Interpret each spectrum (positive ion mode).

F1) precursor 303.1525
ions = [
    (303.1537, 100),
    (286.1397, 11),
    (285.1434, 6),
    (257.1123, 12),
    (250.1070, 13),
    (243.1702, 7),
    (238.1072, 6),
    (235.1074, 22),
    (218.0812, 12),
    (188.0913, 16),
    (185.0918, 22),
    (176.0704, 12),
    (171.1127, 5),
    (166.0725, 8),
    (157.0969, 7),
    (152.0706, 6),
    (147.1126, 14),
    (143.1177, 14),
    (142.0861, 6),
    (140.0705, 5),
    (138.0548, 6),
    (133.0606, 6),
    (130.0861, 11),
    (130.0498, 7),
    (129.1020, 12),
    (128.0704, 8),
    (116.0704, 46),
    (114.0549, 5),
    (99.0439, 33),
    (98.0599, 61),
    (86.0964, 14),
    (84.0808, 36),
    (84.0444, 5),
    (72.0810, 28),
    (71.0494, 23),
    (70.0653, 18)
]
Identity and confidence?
Mass differences fit C2H6O to 257.1123. Low-mass fragments fit 116.0704 C5H10NO2+, 86.0964 C5H12N+, 84.0808 C5H10N+, 84.0444 C4H6NO+, 72.0810 C4H10N+, 70.0653 C4H8N+. Candidate ion formulas, none certain: C13H23N2O6+, score 0.34. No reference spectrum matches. It comes off at 21 s.

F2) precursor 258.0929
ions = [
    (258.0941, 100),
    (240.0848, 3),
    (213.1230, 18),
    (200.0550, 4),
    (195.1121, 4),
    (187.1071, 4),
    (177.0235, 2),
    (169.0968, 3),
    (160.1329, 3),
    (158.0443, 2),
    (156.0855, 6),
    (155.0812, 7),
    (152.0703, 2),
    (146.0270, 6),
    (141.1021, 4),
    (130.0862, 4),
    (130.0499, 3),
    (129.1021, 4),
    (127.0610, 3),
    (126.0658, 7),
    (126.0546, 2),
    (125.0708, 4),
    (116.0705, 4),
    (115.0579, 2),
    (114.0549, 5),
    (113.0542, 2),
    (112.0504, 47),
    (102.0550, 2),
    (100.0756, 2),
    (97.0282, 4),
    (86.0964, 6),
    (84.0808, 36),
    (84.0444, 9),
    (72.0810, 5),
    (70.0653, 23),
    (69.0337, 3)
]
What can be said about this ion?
[M+Na]+ of C9H17NO6; a weak lead is Methyl 2-acetamido-2-deoxy-glucopyranoside, COC1OC(CO)C(O)C(O)C1NC(C)=O or something close to it. This ion alone may not settle the call. (p = 0.53). It comes off at 22 s.
Fragment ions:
69.0337 = C4H5O+
70.0653 = C4H8N+
72.0810 = C4H10N+
84.0444 = C4H6NO+
84.0808 = C5H10N+
86.0964 = C5H12N+
97.0282 = C5H5O2+
100.0756 = C5H10NO+
102.0550 = C4H8NO2+
116.0705 = C5H10NO2+
126.0546 = C6H8NO2+
130.0499 = C5H8NO3+
130.0862 = C6H12NO2+
152.0703 = C8H10NO2+
158.0443 = C6H8NO4+
240.0848 = C9H15NNaO5+ loss of H2O
258.0941 = precursor

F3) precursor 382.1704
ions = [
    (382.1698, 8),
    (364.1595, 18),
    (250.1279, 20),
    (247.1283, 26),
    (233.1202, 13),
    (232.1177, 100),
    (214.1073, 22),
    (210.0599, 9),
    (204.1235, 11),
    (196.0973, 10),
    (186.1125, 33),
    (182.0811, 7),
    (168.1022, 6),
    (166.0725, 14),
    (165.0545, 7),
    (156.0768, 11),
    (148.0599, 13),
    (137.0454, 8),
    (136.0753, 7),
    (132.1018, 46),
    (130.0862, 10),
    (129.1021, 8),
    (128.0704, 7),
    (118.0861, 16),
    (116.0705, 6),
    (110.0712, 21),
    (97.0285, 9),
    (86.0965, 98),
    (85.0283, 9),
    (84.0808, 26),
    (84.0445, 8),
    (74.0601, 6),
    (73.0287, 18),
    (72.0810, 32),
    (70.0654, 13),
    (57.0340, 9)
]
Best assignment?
C15H28NO10+; most likely C15H27NO10 as [M+H]+. No structure assigned. Class: Carboxylic acids and derivatives. (p = 0.86). It comes off at 22 s.
Fragment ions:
57.0340 = C3H5O+
70.0654 = C4H8N+
72.0810 = C4H10N+
73.0287 = C3H5O2+
74.0601 = C3H8NO+
84.0445 = C4H6NO+
84.0808 = C5H10N+
85.0283 = C4H5O2+
86.0965 = C5H12N+
97.0285 = C5H5O2+
116.0705 = C5H10NO2+
118.0861 = C5H12NO2+
128.0704 = C6H10NO2+
130.0862 = C6H12NO2+
132.1018 = C6H14NO2+
136.0753 = C8H10NO+
137.0454 = C4H9O5+
148.0599 = C5H10NO4+
165.0545 = C9H9O3+
168.1022 = C9H14NO2+
182.0811 = C9H12NO3+
186.1125 = C9H16NO3+
196.0973 = C10H14NO3+
204.1235 = C9H18NO4+
210.0599 = C6H12NO7+
214.1073 = C10H16NO4+
232.1177 = C10H18NO5+
250.1279 = C10H20NO6+
364.1595 = C15H26NO9+ loss of H2O
382.1698 = precursor

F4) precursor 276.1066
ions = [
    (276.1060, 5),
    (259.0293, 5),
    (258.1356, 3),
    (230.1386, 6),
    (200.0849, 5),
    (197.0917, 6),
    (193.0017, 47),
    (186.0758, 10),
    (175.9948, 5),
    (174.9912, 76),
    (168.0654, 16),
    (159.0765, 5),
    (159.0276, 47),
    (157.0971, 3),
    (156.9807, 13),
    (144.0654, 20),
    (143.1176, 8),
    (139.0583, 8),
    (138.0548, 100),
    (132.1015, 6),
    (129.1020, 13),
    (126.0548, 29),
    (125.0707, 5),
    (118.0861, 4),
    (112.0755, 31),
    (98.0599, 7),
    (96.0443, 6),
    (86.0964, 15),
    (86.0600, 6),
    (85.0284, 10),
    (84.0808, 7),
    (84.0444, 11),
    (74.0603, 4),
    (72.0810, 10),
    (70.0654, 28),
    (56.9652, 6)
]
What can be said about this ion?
Tentatively N-Acetylmuramic Acid, CC(=O)NC1C(O)OC(CO)C(O)C1OC(C)C(=O)O (C11H19NO8, [M+H-H2O]+). Class: Organooxygen compounds. This scan alone may not settle the call. (p = 0.61). It comes off at 24 s.
Structure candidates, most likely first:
0.61 N-Acetylmuramic Acid, CC(=O)NC1C(O)OC(CO)C(O)C1OC(C)C(=O)O as [M+H-H2O]+
0.14 CC(O)=NC1C2OCC(O2)C(O)C1OC(C)C(=O)O as [M+H]+
0.25 not listed
Fragment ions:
70.0654 = C4H8N+
72.0810 = C4H10N+
84.0444 = C4H6NO+
84.0808 = C5H10N+
85.0284 = C4H5O2+
86.0600 = C4H8NO+
86.0964 = C5H12N+
96.0443 = C5H6NO+
98.0599 = C5H8NO+
112.0755 = C6H10NO+
126.0548 = C6H8NO2+
132.1015 = C6H14NO2+
138.0548 = C7H8NO2+
144.0654 = C6H10NO3+
159.0276 = C6H7O5+
168.0654 = C8H10NO3+
186.0758 = C8H12NO4+ loss of C3H6O3
276.1060 = precursor

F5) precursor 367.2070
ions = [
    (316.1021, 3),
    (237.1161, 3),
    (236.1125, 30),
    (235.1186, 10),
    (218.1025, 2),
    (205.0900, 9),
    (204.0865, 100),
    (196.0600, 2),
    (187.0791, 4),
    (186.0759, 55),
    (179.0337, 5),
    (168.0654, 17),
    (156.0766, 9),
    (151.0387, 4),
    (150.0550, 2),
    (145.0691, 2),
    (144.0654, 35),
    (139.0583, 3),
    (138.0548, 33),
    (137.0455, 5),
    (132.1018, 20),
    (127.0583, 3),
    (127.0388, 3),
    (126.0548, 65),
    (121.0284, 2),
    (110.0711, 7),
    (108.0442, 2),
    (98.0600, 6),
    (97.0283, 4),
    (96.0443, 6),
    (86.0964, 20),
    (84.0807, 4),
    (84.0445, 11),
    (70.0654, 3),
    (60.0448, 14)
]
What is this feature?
Low-mass fragments fit 144.0654 C6H10NO3+, 86.0964 C5H12N+, 84.0445 C4H6NO+, 60.0448 C2H6NO+. Candidate ion formulas, none certain: C15H31N2O8+, score 0.20. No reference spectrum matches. It comes off at 24 s.

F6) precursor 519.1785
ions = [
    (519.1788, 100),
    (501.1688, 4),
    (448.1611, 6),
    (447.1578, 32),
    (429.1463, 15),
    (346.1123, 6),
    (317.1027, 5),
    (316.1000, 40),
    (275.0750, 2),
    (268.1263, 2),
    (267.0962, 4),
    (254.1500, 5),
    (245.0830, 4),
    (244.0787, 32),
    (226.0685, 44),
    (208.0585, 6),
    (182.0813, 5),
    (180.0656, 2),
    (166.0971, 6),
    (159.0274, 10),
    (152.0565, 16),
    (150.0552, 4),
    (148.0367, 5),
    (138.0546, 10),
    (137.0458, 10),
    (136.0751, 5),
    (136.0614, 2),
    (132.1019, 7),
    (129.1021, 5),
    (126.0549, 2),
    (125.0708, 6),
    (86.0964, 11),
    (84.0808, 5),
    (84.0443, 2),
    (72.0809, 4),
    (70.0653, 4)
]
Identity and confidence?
Tentatively (NAG)(NAM)-None, CC(=O)NC1C(OC2C(CO)OC(O)C(NC(C)=O)C2OC(C)C(=O)O)OC(CO)C(O)C1O (C19H32N2O13, [M+Na]+). (p = 0.69). It comes off at 25 s.
Structure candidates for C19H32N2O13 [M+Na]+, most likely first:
0.69 (NAG)(NAM)-None, CC(=O)NC1C(OC2C(CO)OC(O)C(NC(C)=O)C2OC(C)C(=O)O)OC(CO)C(O)C1O
0.10 CC(=O)NC(C=O)C(OC(C)C(=O)O)C(OC1OC(CO)C(O)C(O)C1NC(C)=O)C(O)CO
0.03 beta-MurNAc-(1->4)-GlcpNAc, CC(=O)NC1C(O)OC(CO)C(OC2OC(CO)C(O)C(OC(C)C(=O)O)C2NC(C)=O)C1O
0.18 not listed
Fragment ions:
70.0653 = C4H8N+
72.0809 = C4H10N+
84.0443 = C4H6NO+
84.0808 = C5H10N+
86.0964 = C5H12N+
125.0708 = C6H9N2O+
126.0549 = C6H8NO2+
129.1021 = C6H13N2O+
132.1019 = C6H14NO2+
136.0614 = C4H10NO4+
136.0751 = C8H10NO+
138.0546 = C7H8NO2+
148.0367 = C6H7NNaO2+
150.0552 = C8H8NO2+
180.0656 = C9H10NO3+
182.0813 = C9H12NO3+
208.0585 = C8H11NNaO4+
226.0685 = C8H13NNaO5+
244.0787 = C8H15NNaO6+
254.1500 = C15H21NNaO+
316.1000 = C11H19NNaO8+
429.1463 = C16H26N2NaO10+ loss of C3H6O3
501.1688 = C19H30N2NaO12+ loss of H2O
519.1788 = precursor

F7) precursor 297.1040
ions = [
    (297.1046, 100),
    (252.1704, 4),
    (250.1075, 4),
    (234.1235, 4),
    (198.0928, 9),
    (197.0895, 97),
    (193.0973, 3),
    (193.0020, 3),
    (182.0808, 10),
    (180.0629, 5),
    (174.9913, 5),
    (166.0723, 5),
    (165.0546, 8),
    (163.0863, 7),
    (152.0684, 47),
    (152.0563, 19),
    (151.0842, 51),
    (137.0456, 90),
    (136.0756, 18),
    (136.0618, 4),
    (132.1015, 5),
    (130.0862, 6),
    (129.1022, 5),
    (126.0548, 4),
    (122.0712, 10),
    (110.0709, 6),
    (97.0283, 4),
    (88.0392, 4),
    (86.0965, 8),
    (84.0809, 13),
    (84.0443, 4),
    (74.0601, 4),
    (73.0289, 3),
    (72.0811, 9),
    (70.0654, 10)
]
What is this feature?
Ion formula probably C11H18N2NaO6+. (p = 0.70). It comes off at 26 s.
Fragment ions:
70.0654 = C4H8N+
72.0811 = C4H10N+
84.0809 = C5H10N+
86.0965 = C5H12N+
88.0392 = C3H6NO2+
126.0548 = C6H8NO2+
129.1022 = C6H13N2O+
130.0862 = C6H12NO2+
132.1015 = C6H14NO2+
136.0756 = C8H10NO+
151.0842 = C6H12N2NaO+
152.0563 = C4H10NO5+
152.0684 = C6H11NNaO2+
163.0863 = C9H11N2O+
165.0546 = C9H9O3+
180.0629 = C7H11NNaO3+
182.0808 = C9H12NO3+
197.0895 = C7H14N2NaO3+
297.1046 = precursor

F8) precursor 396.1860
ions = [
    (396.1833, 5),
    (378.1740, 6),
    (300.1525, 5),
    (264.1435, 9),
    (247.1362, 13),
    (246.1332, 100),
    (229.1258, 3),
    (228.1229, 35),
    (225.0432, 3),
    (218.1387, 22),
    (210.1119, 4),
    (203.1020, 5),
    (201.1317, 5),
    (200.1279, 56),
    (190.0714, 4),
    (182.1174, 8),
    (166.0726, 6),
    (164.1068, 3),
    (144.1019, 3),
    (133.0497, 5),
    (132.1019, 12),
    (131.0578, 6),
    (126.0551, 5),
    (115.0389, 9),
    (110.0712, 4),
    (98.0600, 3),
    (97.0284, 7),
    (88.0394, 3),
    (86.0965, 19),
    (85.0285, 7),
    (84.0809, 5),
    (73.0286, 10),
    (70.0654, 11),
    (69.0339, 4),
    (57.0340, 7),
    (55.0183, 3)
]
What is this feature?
C16H30NO10+; most likely C16H29NO10 as [M+H]+. No structure assigned. (p = 0.78). It comes off at 26 s.
Fragment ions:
57.0340 = C3H5O+
69.0339 = C4H5O+
70.0654 = C4H8N+
73.0286 = C3H5O2+
84.0809 = C5H10N+
85.0285 = C4H5O2+
86.0965 = C5H12N+
97.0284 = C5H5O2+
115.0389 = C5H7O3+
126.0551 = C6H8NO2+
132.1019 = C6H14NO2+
133.0497 = C5H9O4+
182.1174 = C10H16NO2+
190.0714 = C7H12NO5+
200.1279 = C10H18NO3+
210.1119 = C11H16NO3+
218.1387 = C10H20NO4+
228.1229 = C11H18NO4+
246.1332 = C11H20NO5+
264.1435 = C11H22NO6+
378.1740 = C16H28NO9+ loss of H2O
396.1833 = precursor

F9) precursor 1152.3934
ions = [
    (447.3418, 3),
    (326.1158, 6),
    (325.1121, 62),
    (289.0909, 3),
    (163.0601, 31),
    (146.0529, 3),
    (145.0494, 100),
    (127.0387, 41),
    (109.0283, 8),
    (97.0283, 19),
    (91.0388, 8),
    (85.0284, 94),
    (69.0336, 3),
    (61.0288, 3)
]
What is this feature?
Low-mass fragments fit 91.0388 C3H7O3+, 85.0284 C4H5O2+. Formula: undetermined. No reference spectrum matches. It comes off at 28 s.

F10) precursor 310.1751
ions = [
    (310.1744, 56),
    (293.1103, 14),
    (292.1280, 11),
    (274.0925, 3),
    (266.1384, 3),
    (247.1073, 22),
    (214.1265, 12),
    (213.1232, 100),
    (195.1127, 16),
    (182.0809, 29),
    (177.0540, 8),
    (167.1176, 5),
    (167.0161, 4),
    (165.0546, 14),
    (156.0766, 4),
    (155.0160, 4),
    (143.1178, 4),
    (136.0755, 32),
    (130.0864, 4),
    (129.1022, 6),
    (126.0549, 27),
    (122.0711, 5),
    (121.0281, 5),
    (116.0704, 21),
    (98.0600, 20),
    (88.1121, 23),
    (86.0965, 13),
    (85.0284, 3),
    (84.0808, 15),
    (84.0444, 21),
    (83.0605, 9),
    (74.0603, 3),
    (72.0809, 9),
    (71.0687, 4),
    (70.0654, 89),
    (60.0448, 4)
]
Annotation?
[M+H]+ of C15H23N3O4; a weak lead is Pro-Pro-Pro, O=C(O)C1CCCN1C(=O)C1CCCN1C(=O)C1CCCN1 or something close to it. Class: Polypeptides. (p = 0.70). It comes off at 28 s.
Structure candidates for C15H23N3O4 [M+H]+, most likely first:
0.70 Pro-Pro-Pro, O=C(O)C1CCCN1C(=O)C1CCCN1C(=O)C1CCCN1
0.30 not listed
Fragment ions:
70.0654 = C4H8N+
72.0809 = C4H10N+
83.0605 = C4H7N2+
84.0444 = C4H6NO+
84.0808 = C5H10N+
86.0965 = C5H12N+
88.1121 = C5H14N+
98.0600 = C5H8NO+
116.0704 = C5H10NO2+
121.0281 = C7H5O2+
122.0711 = C6H8N3+
126.0549 = C6H8NO2+
129.1022 = C6H13N2O+
136.0755 = C8H10NO+
156.0766 = C6H10N3O2+
165.0546 = C9H9O3+
167.1176 = C9H15N2O+
177.0540 = C10H9O3+
182.0809 = C9H12NO3+
195.1127 = C10H15N2O2+
213.1232 = C10H17N2O3+ loss of C5H7NO
247.1073 = C13H15N2O3+ loss of C2H9NO
310.1744 = precursor

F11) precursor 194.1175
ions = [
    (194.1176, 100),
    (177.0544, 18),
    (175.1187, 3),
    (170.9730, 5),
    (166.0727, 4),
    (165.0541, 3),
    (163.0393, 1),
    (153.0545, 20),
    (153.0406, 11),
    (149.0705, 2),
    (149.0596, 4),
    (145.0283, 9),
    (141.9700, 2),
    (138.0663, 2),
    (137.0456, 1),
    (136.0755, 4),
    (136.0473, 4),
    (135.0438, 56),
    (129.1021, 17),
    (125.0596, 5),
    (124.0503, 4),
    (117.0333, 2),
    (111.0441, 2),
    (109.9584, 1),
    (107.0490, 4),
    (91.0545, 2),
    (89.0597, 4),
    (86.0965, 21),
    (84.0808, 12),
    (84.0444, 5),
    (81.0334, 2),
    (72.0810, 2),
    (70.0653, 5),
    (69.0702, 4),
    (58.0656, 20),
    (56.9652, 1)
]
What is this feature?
C11H16NO2+; most likely C11H15NO2 as [M+H]+. No structure assigned. (p = 0.82). It comes off at 29 s.
Fragment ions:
58.0656 = C3H8N+
69.0702 = C5H9+
70.0653 = C4H8N+
84.0444 = C4H6NO+
84.0808 = C5H10N+
86.0965 = C5H12N+
107.0490 = C7H7O+ loss of C4H9NO
125.0596 = C7H9O2+ loss of C4H7N
135.0438 = C8H7O2+ loss of C3H9N
136.0755 = C8H10NO+ loss of C3H6O
149.0596 = C9H9O2+ loss of C2H7N
194.1176 = precursor

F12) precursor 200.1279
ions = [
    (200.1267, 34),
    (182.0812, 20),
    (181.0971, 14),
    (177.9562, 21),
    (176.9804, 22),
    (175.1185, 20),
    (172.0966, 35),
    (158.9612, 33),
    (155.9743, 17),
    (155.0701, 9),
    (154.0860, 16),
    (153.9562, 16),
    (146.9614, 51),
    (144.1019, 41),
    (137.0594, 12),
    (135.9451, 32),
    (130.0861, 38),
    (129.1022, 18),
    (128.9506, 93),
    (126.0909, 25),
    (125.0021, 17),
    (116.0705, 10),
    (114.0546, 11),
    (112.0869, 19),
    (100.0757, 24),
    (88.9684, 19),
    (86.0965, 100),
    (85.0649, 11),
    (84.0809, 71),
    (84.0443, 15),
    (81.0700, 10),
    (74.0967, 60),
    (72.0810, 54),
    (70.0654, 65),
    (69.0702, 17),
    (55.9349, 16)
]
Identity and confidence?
C10H18NO3+; most likely C10H17NO3 as [M+H]+. No structure assigned. (p = 0.78). It comes off at 29 s.
Structure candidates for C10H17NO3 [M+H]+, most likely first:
0.06 3-butanoyl-4-propan-2-yl-1,3-oxazolidin-2-one, CCCC(=O)N1C(=O)OCC1C(C)C
0.04 CCC(=O)OC(C)C(=O)N1CCCC1 (in silico)
0.90 not listed
Fragment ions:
69.0702 = C5H9+
70.0654 = C4H8N+
72.0810 = C4H10N+
74.0967 = C4H12N+
81.0700 = C6H9+
84.0443 = C4H6NO+
84.0809 = C5H10N+
85.0649 = C5H9O+
86.0965 = C5H12N+
100.0757 = C5H10NO+
114.0546 = C5H8NO2+ loss of C5H10O
116.0705 = C5H10NO2+ loss of C5H8O
126.0909 = C7H12NO+ loss of C3H6O2
130.0861 = C6H12NO2+ loss of C4H6O
137.0594 = C8H9O2+ loss of C2H9NO
144.1019 = C7H14NO2+ loss of C3H4O
154.0860 = C8H12NO2+ loss of C2H6O
155.0701 = C8H11O3+ loss of C2H7N
172.0966 = C8H14NO3+ loss of C2H4
200.1267 = precursor

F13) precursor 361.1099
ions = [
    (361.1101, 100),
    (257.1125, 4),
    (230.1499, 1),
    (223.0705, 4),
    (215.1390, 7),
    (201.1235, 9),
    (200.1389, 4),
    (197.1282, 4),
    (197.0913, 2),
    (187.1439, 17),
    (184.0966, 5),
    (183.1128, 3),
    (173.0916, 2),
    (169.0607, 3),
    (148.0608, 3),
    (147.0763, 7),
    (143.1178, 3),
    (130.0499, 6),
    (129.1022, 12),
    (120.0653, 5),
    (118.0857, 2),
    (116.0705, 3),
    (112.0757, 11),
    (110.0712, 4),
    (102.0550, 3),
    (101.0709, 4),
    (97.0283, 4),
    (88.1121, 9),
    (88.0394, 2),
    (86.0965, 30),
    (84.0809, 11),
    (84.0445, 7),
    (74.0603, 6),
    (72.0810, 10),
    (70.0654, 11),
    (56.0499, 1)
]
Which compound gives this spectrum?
Low-mass fragments fit 173.0916 C7H13N2O3+, 130.0499 C5H8NO3+, 120.0653 C4H10NO3+, 118.0857 C5H12NO2+, 116.0705 C5H10NO2+, 102.0550 C4H8NO2+, 101.0709 C4H9N2O+, 88.1121 C5H14N+, 88.0394 C3H6NO2+, 86.0965 C5H12N+, 84.0809 C5H10N+, 84.0445 C4H6NO+, 74.0603 C3H8NO+, 72.0810 C4H10N+, 70.0654 C4H8N+, 56.0499 C3H6N+. Candidate ion formulas, none certain: C11H17N6O8+, score 0.09. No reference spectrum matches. It comes off at 29 s.

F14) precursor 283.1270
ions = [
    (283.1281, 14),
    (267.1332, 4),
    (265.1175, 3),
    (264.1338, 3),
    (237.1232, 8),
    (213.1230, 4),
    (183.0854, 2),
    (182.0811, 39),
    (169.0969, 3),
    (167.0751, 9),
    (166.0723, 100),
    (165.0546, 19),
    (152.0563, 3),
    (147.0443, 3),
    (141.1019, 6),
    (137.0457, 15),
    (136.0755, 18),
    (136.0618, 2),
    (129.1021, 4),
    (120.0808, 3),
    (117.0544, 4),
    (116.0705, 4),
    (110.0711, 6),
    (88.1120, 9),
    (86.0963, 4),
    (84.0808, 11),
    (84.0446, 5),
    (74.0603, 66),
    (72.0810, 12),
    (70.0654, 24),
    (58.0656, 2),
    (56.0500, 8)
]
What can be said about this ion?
Ion formula C13H19N2O5+; adduct and structure open. Class: Carboxylic acids and derivatives. (p = 1.00). It comes off at 29 s.
Fragment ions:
56.0500 = C3H6N+
70.0654 = C4H8N+
72.0810 = C4H10N+
74.0603 = C3H8NO+
84.0446 = C4H6NO+
84.0808 = C5H10N+
86.0963 = C5H12N+
88.1120 = C5H14N+
116.0705 = C5H10NO2+
117.0544 = C5H9O3+
136.0755 = C8H10NO+
141.1019 = C7H13N2O+
165.0546 = C9H9O3+
182.0811 = C9H12NO3+
213.1230 = C10H17N2O3+ loss of C3H2O2
237.1232 = C12H17N2O3+ loss of CH2O2
283.1281 = precursor

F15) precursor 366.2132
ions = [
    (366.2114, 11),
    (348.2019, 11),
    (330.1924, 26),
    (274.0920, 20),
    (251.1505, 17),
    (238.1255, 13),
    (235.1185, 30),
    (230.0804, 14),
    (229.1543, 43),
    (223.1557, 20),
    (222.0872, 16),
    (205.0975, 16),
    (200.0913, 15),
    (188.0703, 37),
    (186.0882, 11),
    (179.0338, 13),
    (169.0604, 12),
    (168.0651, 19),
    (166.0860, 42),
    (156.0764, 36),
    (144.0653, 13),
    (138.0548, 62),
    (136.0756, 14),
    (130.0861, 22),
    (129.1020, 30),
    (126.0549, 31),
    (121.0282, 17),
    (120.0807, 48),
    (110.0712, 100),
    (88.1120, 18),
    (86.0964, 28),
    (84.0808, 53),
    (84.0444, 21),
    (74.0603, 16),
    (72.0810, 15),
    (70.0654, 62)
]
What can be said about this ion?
C17H28N5O4+; most likely C17H27N5O4 as [M+H]+. No structure assigned. This scan alone may not settle the call. (p = 0.85). It comes off at 31 s.
Structure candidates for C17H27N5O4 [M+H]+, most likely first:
0.04 CC(C)CC(N)C(=O)NC(Cc1cnc[nH]1)C(=O)N1CCCC1C(=O)O
0.03 CC(C)CC(NC(=O)C(N)Cc1cnc[nH]1)C(=O)N1CCCC1C(=O)O
0.03 CCC(C)C(NC(=O)C(N)Cc1cnc[nH]1)C(=O)N1CCCC1C(=O)O
0.90 not listed
Fragment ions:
70.0654 = C4H8N+
72.0810 = C4H10N+
74.0603 = C3H8NO+
84.0444 = C4H6NO+
84.0808 = C5H10N+
86.0964 = C5H12N+
88.1120 = C5H14N+
110.0712 = C5H8N3+
120.0807 = C8H10N+
121.0282 = C7H5O2+
126.0549 = C6H8NO2+
129.1020 = C6H13N2O+
130.0861 = C6H12NO2+
136.0756 = C8H10NO+
138.0548 = C7H8NO2+
144.0653 = C6H10NO3+
156.0764 = C6H10N3O2+
166.0860 = C9H12NO2+
168.0651 = C8H10NO3+
169.0604 = C7H9N2O3+
179.0338 = C9H7O4+
188.0703 = C11H10NO2+
200.0913 = C9H14NO4+
205.0975 = C11H13N2O2+
222.0872 = C10H12N3O3+
223.1557 = C11H19N4O+
229.1543 = C11H21N2O3+
235.1185 = C11H15N4O2+
251.1505 = C12H19N4O2+
330.1924 = C17H24N5O2+ loss of 2 H2O
348.2019 = C17H26N5O3+ loss of H2O
366.2114 = precursor

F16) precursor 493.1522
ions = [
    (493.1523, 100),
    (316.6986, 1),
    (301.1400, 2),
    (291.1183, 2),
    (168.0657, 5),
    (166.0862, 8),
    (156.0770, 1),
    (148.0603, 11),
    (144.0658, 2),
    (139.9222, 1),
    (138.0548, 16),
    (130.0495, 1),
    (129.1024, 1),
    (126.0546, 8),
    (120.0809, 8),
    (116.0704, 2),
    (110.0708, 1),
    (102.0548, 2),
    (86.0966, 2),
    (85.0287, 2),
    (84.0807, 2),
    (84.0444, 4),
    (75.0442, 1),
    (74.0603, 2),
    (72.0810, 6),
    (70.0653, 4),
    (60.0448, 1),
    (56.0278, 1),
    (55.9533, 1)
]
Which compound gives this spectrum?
Low-mass fragments fit 144.0658 C6H10NO3+, 130.0495 C5H8NO3+, 120.0809 C8H10N+, 116.0704 C5H10NO2+, 110.0708 C5H8N3+, 102.0548 C4H8NO2+, 86.0966 C5H12N+, 85.0287 C4H5O2+, 84.0807 C5H10N+, 84.0444 C4H6NO+, 75.0442 C3H7O2+, 74.0603 C3H8NO+, 72.0810 C4H10N+, 70.0653 C4H8N+, 60.0448 C2H6NO+. Formula: undetermined. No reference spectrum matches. It comes off at 32 s.

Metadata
Organism or sample type: Mus musculus
Acquired on: Q Exactive
Preparation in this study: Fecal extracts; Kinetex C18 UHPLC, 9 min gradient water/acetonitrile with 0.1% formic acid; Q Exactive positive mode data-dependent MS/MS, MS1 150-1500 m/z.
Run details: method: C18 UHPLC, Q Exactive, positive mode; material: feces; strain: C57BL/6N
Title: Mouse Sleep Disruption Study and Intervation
